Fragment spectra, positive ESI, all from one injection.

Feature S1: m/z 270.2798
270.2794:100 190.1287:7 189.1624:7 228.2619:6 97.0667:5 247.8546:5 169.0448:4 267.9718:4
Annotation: Best ion formula, uncertain: C17H36NO+. A better scan would help confirm this. It comes off at 7.6 min.

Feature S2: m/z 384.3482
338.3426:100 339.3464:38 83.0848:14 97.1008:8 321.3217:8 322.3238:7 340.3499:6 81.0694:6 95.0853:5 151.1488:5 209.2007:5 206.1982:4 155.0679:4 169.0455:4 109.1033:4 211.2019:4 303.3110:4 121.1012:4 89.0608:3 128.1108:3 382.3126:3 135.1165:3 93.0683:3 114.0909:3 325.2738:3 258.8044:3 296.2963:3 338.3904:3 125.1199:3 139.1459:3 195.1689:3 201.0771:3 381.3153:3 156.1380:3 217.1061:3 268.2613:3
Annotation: Precursor loses CH2O2 to 338.3426. Ion C23H46NO3+, likely [M+H]+ of C23H45NO3; structure open. Confidence 0.71. It comes off at 7.7 min.

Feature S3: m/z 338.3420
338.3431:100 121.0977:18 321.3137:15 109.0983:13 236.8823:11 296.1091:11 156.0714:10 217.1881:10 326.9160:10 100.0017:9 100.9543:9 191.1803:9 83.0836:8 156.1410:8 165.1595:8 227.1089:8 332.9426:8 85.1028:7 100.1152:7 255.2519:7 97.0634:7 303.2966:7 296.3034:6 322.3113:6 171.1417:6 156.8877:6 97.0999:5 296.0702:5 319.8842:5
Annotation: Precursor loses NH3 to 321.3137. Best ion formula, uncertain: C22H44NO+. It comes off at 7.7 min.

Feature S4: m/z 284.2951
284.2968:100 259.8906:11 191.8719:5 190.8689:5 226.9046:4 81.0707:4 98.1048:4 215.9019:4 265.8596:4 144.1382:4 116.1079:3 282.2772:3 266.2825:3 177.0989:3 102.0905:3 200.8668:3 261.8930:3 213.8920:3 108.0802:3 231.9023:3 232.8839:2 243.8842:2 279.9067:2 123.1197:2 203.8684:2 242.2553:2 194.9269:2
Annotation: Unknown. It comes off at 7.7 min.

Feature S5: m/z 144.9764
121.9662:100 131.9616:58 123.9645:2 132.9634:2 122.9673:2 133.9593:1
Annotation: Likely inorganic or metal-containing ion. Confidence 0.80. It comes off at 7.8 min.

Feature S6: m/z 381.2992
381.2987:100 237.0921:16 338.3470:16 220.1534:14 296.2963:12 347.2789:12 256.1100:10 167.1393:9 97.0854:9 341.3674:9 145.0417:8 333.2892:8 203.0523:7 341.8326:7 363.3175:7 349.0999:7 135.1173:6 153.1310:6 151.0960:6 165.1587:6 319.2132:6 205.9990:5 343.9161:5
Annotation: Best ion formula, uncertain: C23H41O4+. A better scan would help confirm this. It comes off at 7.8 min.

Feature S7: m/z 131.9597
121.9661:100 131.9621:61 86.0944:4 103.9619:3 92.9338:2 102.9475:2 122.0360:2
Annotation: Likely inorganic or metal-containing ion. A better scan would help confirm this. Confidence 0.65. It comes off at 7.8 min.

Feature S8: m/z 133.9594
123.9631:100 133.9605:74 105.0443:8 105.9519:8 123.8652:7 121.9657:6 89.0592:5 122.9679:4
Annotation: Likely inorganic or metal-containing ion. Confidence 0.80. It comes off at 7.8 min.

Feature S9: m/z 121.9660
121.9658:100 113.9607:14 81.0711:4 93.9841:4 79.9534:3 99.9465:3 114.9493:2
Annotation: Likely inorganic or metal-containing ion. A better scan would help confirm this. Confidence 0.70. It comes off at 7.9 min.

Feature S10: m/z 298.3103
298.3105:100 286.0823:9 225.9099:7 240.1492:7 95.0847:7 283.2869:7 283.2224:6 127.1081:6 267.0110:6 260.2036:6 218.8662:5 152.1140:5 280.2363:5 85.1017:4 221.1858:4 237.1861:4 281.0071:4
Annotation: Fragment formulas: 95.0847 C7H11+, 85.1017 C6H13+. Best ion formula, uncertain: C19H40NO+. It comes off at 7.9 min.

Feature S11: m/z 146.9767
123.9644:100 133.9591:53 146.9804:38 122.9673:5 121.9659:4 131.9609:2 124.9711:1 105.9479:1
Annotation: Likely inorganic or metal-containing ion. Confidence 0.80. It comes off at 8.0 min.

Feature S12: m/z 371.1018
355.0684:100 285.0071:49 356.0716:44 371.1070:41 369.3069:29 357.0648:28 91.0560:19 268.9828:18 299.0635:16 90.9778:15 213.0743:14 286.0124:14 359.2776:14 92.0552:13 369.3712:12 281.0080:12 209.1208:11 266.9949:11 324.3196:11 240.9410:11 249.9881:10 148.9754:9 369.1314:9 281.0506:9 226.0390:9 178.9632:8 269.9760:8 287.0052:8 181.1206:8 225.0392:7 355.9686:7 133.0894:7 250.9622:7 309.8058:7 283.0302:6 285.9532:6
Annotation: Likely siloxane background ion. Confidence 0.95. It comes off at 8.1 min.

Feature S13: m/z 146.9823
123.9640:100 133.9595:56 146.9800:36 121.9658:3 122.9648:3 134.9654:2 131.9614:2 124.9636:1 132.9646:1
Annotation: Likely inorganic or metal-containing ion. Confidence 0.80. It comes off at 8.2 min.

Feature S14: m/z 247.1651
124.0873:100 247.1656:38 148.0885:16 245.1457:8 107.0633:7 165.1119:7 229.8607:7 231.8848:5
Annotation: Best ion formula, uncertain: C12H19N6+. A better scan would help confirm this. Confidence 0.81. It comes off at 8.2 min.

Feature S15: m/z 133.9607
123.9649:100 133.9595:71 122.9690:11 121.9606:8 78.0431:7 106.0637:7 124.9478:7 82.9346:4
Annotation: Likely inorganic or metal-containing ion. Confidence 0.80. It comes off at 8.3 min.

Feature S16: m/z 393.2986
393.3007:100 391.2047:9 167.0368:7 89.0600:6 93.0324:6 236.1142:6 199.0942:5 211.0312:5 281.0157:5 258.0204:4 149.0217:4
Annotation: Best ion formula, uncertain: C24H41O4+. A better scan would help confirm this. It comes off at 8.3 min.

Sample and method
Mass spectrometer: maXis
Study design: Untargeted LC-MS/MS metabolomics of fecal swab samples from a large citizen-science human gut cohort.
Run type: blank
Data set: AmericanGut3K dataset
